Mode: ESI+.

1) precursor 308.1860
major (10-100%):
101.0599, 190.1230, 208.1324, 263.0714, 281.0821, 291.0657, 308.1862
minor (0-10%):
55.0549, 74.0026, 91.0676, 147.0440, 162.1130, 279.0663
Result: The ion is C17H26NO4+. Eluted at 2.5 min.
Assigned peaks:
m/z 308.1862 precursor
m/z 208.1324 C12H18NO2+
m/z 190.1230 C12H16NO+
m/z 162.1130 C7H16NO3+
m/z 147.0440 C9H7O2+
m/z 101.0599 C5H9O2+
m/z 55.0549 C4H7+

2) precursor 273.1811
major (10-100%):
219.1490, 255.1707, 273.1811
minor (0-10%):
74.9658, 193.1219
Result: Tentative composition C13H25N2O4+. Eluted at 2.4 min.
Assigned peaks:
m/z 273.1811 precursor
m/z 255.1707 C13H23N2O3+
m/z 219.1490 C13H19N2O+
m/z 193.1219 C12H17O2+

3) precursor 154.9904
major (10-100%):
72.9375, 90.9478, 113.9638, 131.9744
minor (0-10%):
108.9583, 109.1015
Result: Likely inorganic or metal-containing ion. Eluted at 2.5 min.

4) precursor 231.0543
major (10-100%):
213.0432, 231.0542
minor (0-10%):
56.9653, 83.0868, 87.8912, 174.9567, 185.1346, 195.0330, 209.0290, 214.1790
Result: Likely metal adduct ion. This scan alone may not settle the call. Eluted at 2.7 min.

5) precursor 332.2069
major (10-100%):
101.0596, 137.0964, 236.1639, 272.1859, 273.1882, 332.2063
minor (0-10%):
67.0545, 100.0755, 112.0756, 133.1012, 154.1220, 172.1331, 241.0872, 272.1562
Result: Ion C16H30NO6+, likely [M+H]+ of C16H29NO6; structure open. Eluted at 2.7 min.
Assigned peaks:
m/z 332.2063 precursor
m/z 272.1859 C14H26NO4+
m/z 236.1639 C14H22NO2+
m/z 172.1331 C9H18NO2+
m/z 154.1220 C9H16NO+
m/z 137.0964 C9H13O+
m/z 101.0596 C5H9O2+
m/z 100.0755 C5H10NO+

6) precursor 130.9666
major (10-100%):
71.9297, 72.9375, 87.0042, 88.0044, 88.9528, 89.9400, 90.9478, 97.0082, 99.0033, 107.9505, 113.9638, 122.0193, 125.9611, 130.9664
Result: Reads as iron adduct ion (FeC2H5NO2+). Eluted at 2.6 min.

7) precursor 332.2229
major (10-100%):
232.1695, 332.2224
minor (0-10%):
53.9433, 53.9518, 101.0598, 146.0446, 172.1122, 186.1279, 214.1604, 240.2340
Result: Tentative composition C20H30NO3+. This scan alone may not settle the call. Eluted at 2.4 min.
Assigned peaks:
m/z 332.2224 precursor
m/z 232.1695 C15H22NO+
m/z 186.1279 C13H16N+
m/z 172.1122 C12H14N+
m/z 101.0598 C5H9O2+

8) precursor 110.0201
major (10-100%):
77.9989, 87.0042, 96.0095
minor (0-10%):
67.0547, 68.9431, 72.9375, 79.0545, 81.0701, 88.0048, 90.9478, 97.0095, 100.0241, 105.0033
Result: Reads as magnesium adduct ion (MgC2H4N3O+). This scan alone may not settle the call. Eluted at 2.3 min.

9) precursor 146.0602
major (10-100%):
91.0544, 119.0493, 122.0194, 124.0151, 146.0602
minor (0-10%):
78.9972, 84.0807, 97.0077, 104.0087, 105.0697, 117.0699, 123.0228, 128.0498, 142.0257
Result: The ion is C9H8NO+. Eluted at 2.6 min.

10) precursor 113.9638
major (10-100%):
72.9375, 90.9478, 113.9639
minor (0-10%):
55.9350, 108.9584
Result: Reads as iron adduct ion (FeC2H4NO+). Eluted at 2.7 min.

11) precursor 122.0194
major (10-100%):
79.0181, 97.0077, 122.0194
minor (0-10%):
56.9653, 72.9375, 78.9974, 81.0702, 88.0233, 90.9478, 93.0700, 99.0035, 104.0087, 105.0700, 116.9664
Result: Mass differences fit H2O to 104.0087. Formula: undetermined. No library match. Eluted at 2.6 min.

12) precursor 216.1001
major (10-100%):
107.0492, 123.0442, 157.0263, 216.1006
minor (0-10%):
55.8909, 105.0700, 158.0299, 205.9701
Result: Mass differences fit C3H9N to 157.0263. By mass alone: 123.0442 C7H7O2+, 107.0492 C7H7O+, 105.0700 C8H9+. Formula: undetermined. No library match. Eluted at 2.5 min.

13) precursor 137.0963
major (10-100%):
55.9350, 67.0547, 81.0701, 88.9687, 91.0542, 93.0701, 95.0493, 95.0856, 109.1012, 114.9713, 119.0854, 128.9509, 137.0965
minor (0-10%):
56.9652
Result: The ion is C9H13O+. Eluted at 2.4 min.

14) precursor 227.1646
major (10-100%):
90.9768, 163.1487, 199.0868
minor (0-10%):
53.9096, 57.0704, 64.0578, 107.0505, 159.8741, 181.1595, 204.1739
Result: The ion is C13H23O3+. Another ion of the same compound would help confirm this. Some main peaks are unassigned, so the spectrum may be mixed. Eluted at 2.5 min.

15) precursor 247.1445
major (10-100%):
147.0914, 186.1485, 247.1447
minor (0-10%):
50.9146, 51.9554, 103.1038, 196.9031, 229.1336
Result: Tentative composition C14H19N2O2+. Eluted at 2.4 min.

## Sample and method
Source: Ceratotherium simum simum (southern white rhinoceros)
MS platform: Q Exactive
Study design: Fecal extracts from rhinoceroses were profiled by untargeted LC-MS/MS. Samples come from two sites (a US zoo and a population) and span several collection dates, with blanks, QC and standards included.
Material: feces
Extract: methanol-water (1:1)
Health: healthy
Method: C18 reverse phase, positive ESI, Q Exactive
Setting: zoo
Sex: female
Latitude and longitude as deposited: 32.88 N, 117.23 W
Project: SD Zoo - Rhino fecal samples 2019
Keywords: Rhino, fecal
